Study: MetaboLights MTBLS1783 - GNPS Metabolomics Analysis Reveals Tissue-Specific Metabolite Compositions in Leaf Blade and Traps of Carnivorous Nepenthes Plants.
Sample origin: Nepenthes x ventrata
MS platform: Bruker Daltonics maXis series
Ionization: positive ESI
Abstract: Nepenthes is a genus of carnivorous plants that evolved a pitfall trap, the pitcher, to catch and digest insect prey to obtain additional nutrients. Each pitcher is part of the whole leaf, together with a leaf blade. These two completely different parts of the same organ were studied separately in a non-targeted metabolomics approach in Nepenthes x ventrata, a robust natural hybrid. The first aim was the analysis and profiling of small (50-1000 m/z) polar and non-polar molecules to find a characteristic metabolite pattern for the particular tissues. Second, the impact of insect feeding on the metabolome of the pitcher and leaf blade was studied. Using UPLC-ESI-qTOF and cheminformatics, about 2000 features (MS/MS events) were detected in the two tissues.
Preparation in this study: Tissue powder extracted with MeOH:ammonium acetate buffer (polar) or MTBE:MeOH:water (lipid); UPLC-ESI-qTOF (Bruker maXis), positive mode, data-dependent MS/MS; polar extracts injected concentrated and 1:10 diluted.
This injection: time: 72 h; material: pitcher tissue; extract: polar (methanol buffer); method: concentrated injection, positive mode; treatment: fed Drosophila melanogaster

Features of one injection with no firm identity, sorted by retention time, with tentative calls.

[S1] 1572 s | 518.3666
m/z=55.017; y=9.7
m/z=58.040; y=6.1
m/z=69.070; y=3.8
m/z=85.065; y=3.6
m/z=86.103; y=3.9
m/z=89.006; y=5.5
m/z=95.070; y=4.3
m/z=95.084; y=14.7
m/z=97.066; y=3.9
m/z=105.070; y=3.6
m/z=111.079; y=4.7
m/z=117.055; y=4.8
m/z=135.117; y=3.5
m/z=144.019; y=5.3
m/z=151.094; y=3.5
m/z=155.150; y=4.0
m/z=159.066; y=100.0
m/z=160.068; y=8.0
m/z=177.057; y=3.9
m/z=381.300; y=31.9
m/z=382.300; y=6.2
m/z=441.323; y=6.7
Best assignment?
Tentatively 2,3-diacetyloxypropyl 9-acetyloxyoctadecanoate, CCCCCCCCCC(CCCCCCCC(=O)OCC(COC(C)=O)OC(C)=O)OC(C)=O or a related isomer (C27H48O8, [M+NH4]+).
Chance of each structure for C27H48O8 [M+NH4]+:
  2,3-diacetyloxypropyl 12-acetyloxyoctadecanoate, CCCCCCC(CCCCCCCCCCC(=O)OCC(COC(C)=O)OC(C)=O)OC(C)=O: 30%
  1,3-diacetyloxypropan-2-yl 12-acetyloxyoctadecanoate, CCCCCCC(CCCCCCCCCCC(=O)OC(COC(C)=O)COC(C)=O)OC(C)=O: 7%
  CCCCCCCC(CCCCCCCCCC(=O)OCC(COC(C)=O)OC(C)=O)OC(C)=O: 6%
  2,3-diacetyloxypropyl 9-acetyloxyoctadecanoate, CCCCCCCCCC(CCCCCCCC(=O)OCC(COC(C)=O)OC(C)=O)OC(C)=O: 4%
  1,3-diacetyloxypropan-2-yl 10-acetyloxyoctadecanoate, CCCCCCCCC(CCCCCCCCC(=O)OC(COC(C)=O)COC(C)=O)OC(C)=O: 3%
  other: 50%

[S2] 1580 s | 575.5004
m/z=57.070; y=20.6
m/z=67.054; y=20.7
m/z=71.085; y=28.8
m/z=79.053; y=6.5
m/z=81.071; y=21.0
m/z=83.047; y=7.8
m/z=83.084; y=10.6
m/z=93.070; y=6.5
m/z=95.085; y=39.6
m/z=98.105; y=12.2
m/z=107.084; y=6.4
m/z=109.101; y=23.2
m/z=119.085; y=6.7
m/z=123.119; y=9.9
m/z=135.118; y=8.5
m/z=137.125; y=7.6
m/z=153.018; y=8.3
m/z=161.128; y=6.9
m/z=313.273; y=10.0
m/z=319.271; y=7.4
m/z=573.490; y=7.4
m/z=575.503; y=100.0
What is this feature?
Tentative composition C37H67O4+.

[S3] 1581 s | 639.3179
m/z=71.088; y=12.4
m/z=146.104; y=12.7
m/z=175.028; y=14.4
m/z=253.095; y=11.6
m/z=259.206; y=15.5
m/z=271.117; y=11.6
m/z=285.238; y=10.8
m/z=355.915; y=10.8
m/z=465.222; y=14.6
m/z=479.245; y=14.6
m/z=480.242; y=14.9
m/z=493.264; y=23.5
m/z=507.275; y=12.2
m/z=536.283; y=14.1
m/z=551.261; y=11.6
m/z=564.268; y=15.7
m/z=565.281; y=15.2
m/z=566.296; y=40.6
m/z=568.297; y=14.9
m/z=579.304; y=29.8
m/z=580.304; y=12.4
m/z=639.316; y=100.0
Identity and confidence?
Losses from the precursor: C5H8O4 to 507.275, C6H10O4 to 493.264. Tentative composition C37H43N4O6+. Likely class: Tetrapyrroles and derivatives. A better scan would help confirm this.
Chance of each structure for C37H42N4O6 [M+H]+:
  C=Cc1c(C)c2cc3nc(c(CC(=O)OC)c4nc(cc5[nH]c(cc1[nH]2)c(C)c5CC)C(C)=C4C(=O)OC)C(CCC(=O)OC)C3C: 17%
  CCC1=C(C)c2cc3[nH]c(cc4nc(c5c6[nH]c(cc1n2)c(C)c6=C(O)C5(C)C(=O)OC)C(CCC(=O)OC)C4C)c(C)c3=C(C)O: 10%
  C=CC1=C(C)c2cc3[nH]c(c(CC(=O)OC)c4nc(cc5[nH]c(cc1n2)c(C)c5CC)C(C)=C4C(=O)OC)C(CCC(=O)OC)C3C: 8%
  other: 65%

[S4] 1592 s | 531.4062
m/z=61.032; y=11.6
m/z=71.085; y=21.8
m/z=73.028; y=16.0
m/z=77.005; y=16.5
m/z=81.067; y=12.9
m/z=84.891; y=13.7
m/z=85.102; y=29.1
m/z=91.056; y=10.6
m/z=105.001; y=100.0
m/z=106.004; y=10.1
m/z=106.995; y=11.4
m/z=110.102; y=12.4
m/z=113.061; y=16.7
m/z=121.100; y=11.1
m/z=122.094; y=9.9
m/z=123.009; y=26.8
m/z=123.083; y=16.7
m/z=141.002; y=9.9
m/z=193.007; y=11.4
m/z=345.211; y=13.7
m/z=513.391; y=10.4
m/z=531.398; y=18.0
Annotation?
Tentatively Didodecyl 3,3'-sulphinylbispropionate, CCCCCCCCCCCCOC(=O)CC[S+]([O-])CCC(=O)OCCCCCCCCCCCC or a related isomer (C30H58O5S, [M+H]+).
Chance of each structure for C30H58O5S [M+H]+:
  Didodecyl 3,3'-sulphinylbispropionate, CCCCCCCCCCCCOC(=O)CC[S+]([O-])CCC(=O)OCCCCCCCCCCCC: 55%
  CCCCCCCCCCCCOC(=O)CCSCC(O)C(=O)OCCCCCCCCCCCC: 12%
  other: 33%

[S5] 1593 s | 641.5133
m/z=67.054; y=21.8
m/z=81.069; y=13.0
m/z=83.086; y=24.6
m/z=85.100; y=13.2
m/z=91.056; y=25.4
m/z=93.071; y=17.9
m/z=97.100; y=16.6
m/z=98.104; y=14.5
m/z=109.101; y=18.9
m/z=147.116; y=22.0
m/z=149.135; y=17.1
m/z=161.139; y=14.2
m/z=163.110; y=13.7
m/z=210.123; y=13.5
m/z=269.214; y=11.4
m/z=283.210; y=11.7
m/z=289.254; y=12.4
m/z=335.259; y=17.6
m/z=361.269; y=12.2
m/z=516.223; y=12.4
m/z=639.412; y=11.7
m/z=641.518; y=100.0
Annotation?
Tentative composition C41H69O5+.

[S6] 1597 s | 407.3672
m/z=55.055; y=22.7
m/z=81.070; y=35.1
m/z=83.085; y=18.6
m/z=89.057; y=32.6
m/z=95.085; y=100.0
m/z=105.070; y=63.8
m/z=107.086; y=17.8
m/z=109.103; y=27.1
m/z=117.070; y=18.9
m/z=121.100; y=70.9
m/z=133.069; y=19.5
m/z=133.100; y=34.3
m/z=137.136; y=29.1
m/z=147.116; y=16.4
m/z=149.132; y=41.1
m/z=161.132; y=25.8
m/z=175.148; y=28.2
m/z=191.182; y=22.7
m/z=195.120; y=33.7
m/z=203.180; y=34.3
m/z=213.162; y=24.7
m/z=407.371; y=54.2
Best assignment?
Fragments with one fitting formula: 161.132 C12H17+, 149.132 C11H17+, 117.070 C9H9+, 105.070 C8H9+, 95.085 C7H11+, 83.085 C6H11+, 81.070 C6H9+, 55.055 C4H7+. Tentative formulas, best first: C30H47+ (score 0.59, explains 73%). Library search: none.

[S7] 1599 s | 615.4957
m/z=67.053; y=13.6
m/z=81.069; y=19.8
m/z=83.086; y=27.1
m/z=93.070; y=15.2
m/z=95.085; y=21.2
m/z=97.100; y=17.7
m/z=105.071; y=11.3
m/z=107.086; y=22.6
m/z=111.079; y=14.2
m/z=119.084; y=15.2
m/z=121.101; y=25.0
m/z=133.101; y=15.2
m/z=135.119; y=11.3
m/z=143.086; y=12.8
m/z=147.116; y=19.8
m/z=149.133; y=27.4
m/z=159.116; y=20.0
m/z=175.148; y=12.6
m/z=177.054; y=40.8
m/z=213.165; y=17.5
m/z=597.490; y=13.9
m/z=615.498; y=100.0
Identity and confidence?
Tentative composition C39H67O5+.

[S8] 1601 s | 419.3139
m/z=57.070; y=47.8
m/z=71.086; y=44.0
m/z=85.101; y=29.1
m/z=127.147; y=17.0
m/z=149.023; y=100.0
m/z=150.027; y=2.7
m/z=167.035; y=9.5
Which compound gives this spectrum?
Fragments with one fitting formula: 127.147 C9H19+, 85.101 C6H13+, 71.086 C5H11+, 57.070 C4H9+. Tentative formulas, best first: C26H43O4+ (score 0.84, explains 73%). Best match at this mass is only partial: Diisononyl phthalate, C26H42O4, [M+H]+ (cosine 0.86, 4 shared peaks). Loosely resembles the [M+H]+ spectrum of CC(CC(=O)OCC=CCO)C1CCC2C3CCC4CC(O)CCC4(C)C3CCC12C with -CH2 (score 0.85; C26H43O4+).

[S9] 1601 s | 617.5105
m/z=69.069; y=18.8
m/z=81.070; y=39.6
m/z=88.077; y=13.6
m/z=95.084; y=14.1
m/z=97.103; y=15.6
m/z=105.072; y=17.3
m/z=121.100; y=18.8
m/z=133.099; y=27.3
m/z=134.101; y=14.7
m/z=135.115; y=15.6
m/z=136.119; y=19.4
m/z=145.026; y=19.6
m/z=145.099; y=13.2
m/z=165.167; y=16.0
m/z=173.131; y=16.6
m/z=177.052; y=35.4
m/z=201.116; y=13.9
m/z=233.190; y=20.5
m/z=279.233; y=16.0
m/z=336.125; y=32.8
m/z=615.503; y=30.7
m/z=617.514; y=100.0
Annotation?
Tentative composition C39H69O5+.

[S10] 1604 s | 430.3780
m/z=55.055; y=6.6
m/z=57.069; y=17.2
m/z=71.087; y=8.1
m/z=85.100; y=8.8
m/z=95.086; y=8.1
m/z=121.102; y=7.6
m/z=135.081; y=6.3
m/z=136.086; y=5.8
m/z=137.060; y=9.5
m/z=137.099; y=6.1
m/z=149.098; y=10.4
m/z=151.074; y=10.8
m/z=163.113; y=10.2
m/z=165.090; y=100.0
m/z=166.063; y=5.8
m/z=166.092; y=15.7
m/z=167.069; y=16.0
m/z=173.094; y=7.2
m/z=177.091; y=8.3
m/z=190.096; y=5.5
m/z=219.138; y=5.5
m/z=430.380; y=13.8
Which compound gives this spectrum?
Tentative composition C29H49O2+. What was isolated is the M+1 isotope of that ion.

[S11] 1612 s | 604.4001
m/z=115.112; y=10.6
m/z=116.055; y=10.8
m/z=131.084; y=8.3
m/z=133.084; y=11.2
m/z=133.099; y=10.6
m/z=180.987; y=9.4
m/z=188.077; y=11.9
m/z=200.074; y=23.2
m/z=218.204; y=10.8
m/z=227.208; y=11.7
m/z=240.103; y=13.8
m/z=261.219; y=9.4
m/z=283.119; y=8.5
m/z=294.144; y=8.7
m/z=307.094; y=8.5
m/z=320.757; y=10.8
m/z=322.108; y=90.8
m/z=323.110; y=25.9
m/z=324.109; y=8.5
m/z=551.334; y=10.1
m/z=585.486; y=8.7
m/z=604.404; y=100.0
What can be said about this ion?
Formula: undetermined. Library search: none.

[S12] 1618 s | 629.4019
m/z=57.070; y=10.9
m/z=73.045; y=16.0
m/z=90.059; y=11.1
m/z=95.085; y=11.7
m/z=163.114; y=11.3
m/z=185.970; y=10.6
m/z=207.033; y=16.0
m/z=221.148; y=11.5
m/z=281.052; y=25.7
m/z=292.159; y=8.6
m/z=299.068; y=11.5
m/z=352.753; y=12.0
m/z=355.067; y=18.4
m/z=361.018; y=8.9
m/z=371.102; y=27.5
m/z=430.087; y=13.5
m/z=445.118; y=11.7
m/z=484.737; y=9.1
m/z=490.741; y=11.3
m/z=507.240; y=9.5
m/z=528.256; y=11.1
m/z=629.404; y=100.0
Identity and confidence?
Fragments with one fitting formula: 57.070 C4H9+. Formula: undetermined. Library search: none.

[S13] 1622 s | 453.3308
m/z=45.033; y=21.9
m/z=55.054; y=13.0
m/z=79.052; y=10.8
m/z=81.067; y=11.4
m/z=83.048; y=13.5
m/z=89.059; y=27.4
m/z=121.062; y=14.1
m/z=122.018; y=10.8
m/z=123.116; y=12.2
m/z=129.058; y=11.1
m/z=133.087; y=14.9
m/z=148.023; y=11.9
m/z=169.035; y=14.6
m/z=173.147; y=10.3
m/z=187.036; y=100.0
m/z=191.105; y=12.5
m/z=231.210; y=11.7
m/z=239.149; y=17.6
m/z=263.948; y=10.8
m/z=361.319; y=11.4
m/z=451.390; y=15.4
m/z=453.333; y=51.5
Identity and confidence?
Tentative composition C28H46NaO3+. Another ion of the same compound would help confirm this.

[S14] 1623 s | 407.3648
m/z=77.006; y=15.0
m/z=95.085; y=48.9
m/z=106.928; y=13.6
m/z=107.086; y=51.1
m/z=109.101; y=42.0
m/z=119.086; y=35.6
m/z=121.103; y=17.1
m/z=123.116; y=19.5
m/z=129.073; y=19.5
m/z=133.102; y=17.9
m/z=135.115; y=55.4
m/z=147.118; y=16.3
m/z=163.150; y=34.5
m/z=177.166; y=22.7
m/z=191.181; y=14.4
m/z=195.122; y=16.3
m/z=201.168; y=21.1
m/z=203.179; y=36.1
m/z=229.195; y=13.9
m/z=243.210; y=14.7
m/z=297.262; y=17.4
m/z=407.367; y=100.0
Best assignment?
Fragments with one fitting formula: 119.086 C9H11+, 109.101 C8H13+, 107.086 C8H11+. Formula: undetermined. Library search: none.

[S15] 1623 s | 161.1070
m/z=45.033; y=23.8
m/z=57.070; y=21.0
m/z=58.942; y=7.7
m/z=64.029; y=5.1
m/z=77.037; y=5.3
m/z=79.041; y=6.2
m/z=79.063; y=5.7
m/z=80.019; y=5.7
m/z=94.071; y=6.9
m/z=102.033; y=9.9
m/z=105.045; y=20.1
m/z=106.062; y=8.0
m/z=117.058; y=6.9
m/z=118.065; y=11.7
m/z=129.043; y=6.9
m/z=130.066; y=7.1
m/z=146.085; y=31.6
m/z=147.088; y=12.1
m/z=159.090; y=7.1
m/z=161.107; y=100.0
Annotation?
Losses from the precursor: CH5N to 130.066, C4H8 to 105.045, C3H9N to 102.033. Likely formula C10H12N2 ([M+H]+, ion C10H13N2+).

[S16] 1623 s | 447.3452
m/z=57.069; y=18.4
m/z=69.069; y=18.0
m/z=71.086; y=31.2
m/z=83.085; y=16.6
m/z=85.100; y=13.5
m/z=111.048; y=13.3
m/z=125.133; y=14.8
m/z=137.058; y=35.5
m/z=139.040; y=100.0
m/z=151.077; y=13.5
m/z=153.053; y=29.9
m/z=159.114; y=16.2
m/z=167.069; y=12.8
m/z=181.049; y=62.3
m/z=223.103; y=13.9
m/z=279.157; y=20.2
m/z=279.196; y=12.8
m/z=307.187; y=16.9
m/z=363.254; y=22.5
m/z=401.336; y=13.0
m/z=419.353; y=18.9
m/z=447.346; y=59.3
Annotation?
Losses from the precursor: CO to 419.353. Composition C28H47O4+; not identified further. A better scan would help confirm this.

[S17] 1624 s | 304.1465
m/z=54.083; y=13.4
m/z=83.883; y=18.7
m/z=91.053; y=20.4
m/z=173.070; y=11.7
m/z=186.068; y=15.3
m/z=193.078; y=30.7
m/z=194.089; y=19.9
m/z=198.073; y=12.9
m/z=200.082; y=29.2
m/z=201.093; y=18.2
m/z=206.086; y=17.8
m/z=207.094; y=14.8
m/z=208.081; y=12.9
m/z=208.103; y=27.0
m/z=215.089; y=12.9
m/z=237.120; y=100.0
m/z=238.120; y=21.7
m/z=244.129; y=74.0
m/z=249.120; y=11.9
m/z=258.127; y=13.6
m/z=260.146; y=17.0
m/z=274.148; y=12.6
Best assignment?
Formula: undetermined. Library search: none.

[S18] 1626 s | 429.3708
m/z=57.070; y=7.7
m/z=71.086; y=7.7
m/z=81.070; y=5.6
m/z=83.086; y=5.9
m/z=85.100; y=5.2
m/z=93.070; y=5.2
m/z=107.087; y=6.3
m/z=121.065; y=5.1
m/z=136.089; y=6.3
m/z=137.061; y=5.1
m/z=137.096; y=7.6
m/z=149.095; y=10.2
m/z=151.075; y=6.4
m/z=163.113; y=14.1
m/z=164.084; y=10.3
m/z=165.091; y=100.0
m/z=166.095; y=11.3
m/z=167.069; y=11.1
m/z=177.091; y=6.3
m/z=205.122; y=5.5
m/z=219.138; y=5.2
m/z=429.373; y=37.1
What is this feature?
Tentative composition C29H49O2+.
Chance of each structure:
  CC(C)=CCCC(C)CCCC(C)CCCC1(C)CCc2c(C)c(O)c(C)c(C)c2O1 as [M+H]+: 17%
  Cc1c(C)c2c(c(C)c1O)CCC(C)(CCCC(C)CCCC(C)CCCC(C)(C)O)O2 as [M+H-H2O]+: 8%
  Tocopherylquinone, CC1=C(C)C(=O)C(CCC(C)(O)CCCC(C)CCCC(C)CCCC(C)C)=C(C)C1=O as [M+H-H2O]+: 6%
  Cc1c(O)c(C)c2c(c1CO)OC(C)(CCCC(C)CCCC(C)CCCC(C)C)CC2 as [M+H-H2O]+: 3%
  other: 66%

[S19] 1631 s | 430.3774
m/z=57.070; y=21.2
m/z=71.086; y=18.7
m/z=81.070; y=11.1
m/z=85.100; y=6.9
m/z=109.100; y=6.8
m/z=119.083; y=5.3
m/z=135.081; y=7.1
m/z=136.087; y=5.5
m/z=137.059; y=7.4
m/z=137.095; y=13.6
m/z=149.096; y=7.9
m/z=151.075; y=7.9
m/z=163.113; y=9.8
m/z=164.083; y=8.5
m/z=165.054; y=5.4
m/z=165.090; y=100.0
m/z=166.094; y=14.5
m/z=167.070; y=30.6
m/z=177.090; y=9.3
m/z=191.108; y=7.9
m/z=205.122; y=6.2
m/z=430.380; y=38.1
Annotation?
Tentative composition C29H49O2+. What was isolated is the M+1 isotope of that ion.

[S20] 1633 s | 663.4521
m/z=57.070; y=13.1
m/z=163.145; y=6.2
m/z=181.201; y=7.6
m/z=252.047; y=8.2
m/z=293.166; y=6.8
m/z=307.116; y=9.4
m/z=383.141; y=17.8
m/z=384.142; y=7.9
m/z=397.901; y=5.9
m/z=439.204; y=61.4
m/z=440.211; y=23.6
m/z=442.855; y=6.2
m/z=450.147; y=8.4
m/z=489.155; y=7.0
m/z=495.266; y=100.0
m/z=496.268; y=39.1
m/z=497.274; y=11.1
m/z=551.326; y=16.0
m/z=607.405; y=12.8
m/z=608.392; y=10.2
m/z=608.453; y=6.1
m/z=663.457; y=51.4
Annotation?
Likely formula C42H63O4P ([M+H]+, ion C42H64O4P+).
Chance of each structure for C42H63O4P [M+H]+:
  Tris(2,4-di-tert-butylphenyl)phosphate, CC(C)(C)c1ccc(OP(=O)(Oc2ccc(C(C)(C)C)cc2C(C)(C)C)Oc2ccc(C(C)(C)C)cc2C(C)(C)C)c(C(C)(C)C)c1: 22%
  tris(2,6-ditert-butylphenyl) phosphate, CC(C)(C)c1cccc(C(C)(C)C)c1OP(=O)(Oc1c(C(C)(C)C)cccc1C(C)(C)C)Oc1c(C(C)(C)C)cccc1C(C)(C)C: 5%
  tris(2,3-ditert-butylphenyl) phosphate, CC(C)(C)c1cccc(OP(=O)(Oc2cccc(C(C)(C)C)c2C(C)(C)C)Oc2cccc(C(C)(C)C)c2C(C)(C)C)c1C(C)(C)C: 5%
  tris(2,5-ditert-butylphenyl) phosphate, CC(C)(C)c1ccc(C(C)(C)C)c(OP(=O)(Oc2cc(C(C)(C)C)ccc2C(C)(C)C)Oc2cc(C(C)(C)C)ccc2C(C)(C)C)c1: 4%
  other: 64%

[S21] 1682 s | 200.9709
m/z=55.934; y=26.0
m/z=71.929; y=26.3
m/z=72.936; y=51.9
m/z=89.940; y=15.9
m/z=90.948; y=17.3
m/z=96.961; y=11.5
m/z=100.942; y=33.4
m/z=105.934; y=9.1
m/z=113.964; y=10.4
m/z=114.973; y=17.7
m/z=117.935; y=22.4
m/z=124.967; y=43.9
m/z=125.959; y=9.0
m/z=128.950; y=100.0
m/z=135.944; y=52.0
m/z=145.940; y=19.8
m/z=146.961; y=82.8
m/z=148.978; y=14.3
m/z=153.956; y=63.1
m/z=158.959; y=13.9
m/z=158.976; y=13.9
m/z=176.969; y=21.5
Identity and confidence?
Likely inorganic or metal-containing ion.
